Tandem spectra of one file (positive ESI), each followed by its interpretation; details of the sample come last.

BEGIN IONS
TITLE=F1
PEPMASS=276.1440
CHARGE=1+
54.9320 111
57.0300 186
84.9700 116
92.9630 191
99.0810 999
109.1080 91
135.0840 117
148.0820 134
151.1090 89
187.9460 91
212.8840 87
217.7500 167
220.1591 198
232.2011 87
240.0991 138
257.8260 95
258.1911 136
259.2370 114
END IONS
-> Tentative composition C12H22NO6+. tR 3430 s.

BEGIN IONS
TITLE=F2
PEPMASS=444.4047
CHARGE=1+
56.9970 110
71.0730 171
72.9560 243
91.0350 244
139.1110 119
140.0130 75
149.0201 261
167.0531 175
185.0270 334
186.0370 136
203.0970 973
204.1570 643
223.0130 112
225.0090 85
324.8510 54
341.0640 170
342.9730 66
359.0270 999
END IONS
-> Tentative composition C26H54NO4+. Much of the strong signal is not assigned to this ion. tR 3430 s.

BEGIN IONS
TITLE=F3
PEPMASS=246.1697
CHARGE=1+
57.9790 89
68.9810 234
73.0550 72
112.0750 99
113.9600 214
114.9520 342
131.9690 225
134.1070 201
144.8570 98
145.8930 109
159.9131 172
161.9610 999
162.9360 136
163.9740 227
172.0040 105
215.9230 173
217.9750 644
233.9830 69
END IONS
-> Tentative composition C12H24NO4+. This scan alone may not settle the call. Much of the strong signal is not assigned to this ion. tR 3431 s.

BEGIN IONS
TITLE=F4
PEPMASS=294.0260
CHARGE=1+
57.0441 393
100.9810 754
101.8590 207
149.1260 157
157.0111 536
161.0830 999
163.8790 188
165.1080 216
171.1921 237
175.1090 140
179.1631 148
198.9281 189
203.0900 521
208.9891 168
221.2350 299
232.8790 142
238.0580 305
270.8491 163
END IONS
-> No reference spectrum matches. No formula scored well. tR 3434 s.

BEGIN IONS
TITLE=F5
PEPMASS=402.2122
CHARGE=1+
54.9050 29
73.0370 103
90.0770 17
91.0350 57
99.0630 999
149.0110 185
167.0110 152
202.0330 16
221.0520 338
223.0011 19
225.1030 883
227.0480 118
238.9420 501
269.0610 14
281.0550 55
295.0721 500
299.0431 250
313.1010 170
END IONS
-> Likely siloxane background ion. This scan alone may not settle the call. tR 3434 s.

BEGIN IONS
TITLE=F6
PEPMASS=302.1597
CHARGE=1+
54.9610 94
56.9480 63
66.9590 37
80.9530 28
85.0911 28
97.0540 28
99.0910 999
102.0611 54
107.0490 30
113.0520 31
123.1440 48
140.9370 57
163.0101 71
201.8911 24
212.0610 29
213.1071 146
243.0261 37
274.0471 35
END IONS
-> Tentative composition C14H24NO6+. This scan alone may not settle the call. Much of the strong signal is not assigned to this ion. tR 3434 s.

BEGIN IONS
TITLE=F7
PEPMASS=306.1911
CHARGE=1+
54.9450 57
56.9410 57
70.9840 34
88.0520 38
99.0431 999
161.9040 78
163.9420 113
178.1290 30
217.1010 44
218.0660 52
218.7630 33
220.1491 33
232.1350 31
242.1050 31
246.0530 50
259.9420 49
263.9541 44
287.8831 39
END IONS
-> Tentative composition C14H28NO6+. tR 3434 s.
Peak formulas, by exact mass: m/z 99.0431 C5H7O2+

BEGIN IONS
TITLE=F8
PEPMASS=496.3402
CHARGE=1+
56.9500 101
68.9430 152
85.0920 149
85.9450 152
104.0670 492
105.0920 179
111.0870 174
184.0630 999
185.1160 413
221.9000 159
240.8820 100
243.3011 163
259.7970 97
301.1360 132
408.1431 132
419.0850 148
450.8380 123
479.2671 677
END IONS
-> Tentative composition C24H51NO7P+. Much of the strong signal is not assigned to this ion. tR 3434 s.

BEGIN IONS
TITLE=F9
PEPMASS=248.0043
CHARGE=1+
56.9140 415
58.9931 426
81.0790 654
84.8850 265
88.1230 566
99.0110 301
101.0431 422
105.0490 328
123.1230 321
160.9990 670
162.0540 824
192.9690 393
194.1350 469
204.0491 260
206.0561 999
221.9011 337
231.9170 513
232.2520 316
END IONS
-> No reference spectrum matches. No formula scored well. tR 3435 s.

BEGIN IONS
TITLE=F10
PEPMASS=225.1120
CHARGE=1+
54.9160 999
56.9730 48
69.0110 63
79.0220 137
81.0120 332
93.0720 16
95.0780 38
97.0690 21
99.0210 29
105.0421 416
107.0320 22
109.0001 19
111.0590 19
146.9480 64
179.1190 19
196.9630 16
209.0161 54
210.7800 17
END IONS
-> Ion formula C12H17O4+; adduct and structure open. This scan alone may not settle the call. tR 3435 s.

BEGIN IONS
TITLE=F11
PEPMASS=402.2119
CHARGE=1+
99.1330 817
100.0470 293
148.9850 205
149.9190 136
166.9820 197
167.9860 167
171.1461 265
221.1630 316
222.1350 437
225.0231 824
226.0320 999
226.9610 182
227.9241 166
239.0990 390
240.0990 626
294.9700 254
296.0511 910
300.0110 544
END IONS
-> Likely siloxane background ion. This scan alone may not settle the call. tR 3435 s.

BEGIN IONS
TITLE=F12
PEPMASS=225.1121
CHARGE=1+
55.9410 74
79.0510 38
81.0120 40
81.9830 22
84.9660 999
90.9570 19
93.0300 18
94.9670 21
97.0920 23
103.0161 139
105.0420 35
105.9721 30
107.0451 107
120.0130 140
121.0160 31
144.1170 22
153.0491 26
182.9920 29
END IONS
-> Ion formula C12H17O4+; adduct and structure open. This scan alone may not settle the call. Much of the strong signal is not assigned to this ion. tR 3436 s.

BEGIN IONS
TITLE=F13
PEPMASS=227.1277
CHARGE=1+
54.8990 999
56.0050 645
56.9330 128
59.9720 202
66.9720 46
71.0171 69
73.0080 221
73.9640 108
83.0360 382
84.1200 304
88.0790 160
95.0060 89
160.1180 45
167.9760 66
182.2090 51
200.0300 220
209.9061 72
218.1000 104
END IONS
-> Ion formula C12H19O4+; adduct and structure open. This scan alone may not settle the call. Much of the strong signal is not assigned to this ion. tR 3436 s.

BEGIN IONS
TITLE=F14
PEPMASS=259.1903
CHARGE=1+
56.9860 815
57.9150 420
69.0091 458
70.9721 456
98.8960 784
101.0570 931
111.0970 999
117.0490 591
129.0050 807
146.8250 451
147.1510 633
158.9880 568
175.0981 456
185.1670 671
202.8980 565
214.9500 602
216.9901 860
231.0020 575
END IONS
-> Tentative composition C14H27O4+. Much of the strong signal is not assigned to this ion. tR 3436 s.

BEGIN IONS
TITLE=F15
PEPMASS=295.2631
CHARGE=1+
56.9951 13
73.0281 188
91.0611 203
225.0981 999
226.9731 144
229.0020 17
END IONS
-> Likely siloxane background ion. This scan alone may not settle the call. tR 3437 s.

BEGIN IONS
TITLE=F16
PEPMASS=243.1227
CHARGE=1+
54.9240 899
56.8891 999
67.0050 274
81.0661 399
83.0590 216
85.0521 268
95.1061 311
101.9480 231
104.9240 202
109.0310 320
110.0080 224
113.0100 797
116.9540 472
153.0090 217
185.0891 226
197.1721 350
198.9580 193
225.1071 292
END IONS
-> Tentative composition C12H19O5+. Another ion of the same compound would help confirm this. Much of the strong signal is not assigned to this ion. tR 3437 s.

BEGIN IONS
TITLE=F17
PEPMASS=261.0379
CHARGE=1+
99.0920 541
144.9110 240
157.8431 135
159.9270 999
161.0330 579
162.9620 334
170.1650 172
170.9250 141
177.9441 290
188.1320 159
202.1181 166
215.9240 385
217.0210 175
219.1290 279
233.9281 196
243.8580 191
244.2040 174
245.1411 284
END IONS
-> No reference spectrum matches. No formula scored well. tR 3437 s.

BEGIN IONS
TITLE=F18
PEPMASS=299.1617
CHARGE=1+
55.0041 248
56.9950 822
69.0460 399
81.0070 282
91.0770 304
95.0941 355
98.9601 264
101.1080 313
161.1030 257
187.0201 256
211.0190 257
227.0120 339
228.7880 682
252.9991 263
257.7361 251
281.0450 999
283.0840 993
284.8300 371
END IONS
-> Tentative composition C17H24NaO3+. Another ion of the same compound would help confirm this. tR 3437 s.

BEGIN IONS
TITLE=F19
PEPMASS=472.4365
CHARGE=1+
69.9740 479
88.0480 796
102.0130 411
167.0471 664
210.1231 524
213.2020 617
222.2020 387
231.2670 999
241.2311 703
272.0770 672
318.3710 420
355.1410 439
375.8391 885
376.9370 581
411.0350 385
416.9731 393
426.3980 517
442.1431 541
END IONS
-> Tentative composition C28H58NO4+. This scan alone may not settle the call. Much of the strong signal is not assigned to this ion. tR 3437 s.

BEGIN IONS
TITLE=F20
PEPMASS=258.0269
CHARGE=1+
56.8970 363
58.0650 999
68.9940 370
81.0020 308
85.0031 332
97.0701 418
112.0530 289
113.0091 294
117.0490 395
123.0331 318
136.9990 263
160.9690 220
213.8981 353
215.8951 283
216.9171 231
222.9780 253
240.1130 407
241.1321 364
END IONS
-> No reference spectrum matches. No formula scored well. tR 3438 s.

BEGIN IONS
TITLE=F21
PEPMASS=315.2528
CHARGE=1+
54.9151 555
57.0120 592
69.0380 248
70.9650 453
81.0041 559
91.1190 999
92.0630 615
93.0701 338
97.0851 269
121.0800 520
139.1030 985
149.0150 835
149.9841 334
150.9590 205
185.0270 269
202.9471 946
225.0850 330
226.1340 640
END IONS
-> Tentative composition C18H35O4+. Much of the strong signal is not assigned to this ion. tR 3439 s.

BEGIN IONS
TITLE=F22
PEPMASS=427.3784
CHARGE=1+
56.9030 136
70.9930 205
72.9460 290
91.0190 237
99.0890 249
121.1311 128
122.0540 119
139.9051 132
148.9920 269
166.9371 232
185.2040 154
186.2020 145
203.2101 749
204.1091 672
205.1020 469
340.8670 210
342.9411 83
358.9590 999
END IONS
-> Ion formula C26H51O4+; adduct and structure open. This scan alone may not settle the call. Much of the strong signal is not assigned to this ion. tR 3439 s.

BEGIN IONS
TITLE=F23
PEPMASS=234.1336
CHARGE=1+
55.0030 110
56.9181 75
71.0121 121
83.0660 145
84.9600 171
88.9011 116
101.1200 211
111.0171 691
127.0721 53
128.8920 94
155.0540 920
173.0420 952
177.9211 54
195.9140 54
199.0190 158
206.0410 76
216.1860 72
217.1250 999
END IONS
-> Tentative composition C10H20NO5+. Much of the strong signal is not assigned to this ion. tR 3439 s.

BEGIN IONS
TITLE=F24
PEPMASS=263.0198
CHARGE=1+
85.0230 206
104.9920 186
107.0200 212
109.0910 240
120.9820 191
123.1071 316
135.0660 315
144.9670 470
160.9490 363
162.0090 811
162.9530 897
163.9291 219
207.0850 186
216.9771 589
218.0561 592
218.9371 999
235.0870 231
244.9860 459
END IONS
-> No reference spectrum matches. No formula scored well. Mass differences fit C2H6O to 216.9771. tR 3439 s.

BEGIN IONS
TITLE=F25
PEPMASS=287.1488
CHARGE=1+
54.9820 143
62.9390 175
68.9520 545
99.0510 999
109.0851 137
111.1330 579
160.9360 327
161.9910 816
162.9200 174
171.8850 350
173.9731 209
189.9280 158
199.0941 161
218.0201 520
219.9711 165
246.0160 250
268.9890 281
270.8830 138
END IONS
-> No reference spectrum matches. No formula scored well. tR 3439 s.

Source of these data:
Organism or sample type: Homo sapiens
Acquired on: Orbitrap Eclipse
Preparation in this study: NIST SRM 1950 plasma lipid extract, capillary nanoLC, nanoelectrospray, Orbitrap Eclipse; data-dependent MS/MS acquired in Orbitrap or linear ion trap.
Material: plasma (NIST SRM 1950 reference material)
Method: MS/MS in quadrupole linear ion trap
Study: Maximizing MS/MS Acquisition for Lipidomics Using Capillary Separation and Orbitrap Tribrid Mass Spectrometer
Tags: lipidomics, nanoLC, tribrid instrument
